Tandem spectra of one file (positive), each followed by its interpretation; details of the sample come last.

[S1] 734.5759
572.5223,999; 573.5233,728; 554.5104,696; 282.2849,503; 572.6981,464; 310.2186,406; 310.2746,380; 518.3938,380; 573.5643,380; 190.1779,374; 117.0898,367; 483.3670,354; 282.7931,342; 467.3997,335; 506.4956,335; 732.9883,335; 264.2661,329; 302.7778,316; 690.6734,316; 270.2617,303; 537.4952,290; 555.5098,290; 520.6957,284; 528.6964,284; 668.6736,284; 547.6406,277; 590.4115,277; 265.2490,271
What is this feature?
Tentatively the lipid HexCer 34:0;O4 (C40H79NO10, [M+H]+). RT 8.9 min.

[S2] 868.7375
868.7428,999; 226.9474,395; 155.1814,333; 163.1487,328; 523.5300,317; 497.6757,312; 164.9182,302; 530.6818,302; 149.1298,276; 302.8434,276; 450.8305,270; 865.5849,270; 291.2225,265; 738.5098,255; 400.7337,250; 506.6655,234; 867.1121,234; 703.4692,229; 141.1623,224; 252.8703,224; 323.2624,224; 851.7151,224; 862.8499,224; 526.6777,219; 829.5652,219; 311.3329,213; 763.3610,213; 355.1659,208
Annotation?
Ion formula probably C55H98NO6+. Much of the strong signal is not assigned to this ion. RT 9.2 min.

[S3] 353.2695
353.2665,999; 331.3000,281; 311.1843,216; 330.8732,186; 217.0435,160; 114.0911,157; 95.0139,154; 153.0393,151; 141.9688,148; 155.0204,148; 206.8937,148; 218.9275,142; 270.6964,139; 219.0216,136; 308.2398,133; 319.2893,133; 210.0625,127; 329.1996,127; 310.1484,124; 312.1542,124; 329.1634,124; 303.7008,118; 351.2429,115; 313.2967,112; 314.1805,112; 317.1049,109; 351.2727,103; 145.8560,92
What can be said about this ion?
Ion formula probably C19H38NaO4+. Another ion of the same compound would help confirm this. Much of the strong signal is not assigned to this ion. RT 7.4 min.

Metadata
Species: Homo sapiens
MS platform: maXis
Study design: Skin swabs from healthy volunteers were collected weekly over 9 weeks while beauty product use was stopped, then a set of common products was applied, then normal routines resumed. The study asks how personal care products change skin chemistry and how long their ingredients persist.
Sample: time: week 1.5; material: skin swab, Armpit; treatment: no beauty products; method: C18 positive ESI, maXis Q-TOF; clinical group: healthy
Project: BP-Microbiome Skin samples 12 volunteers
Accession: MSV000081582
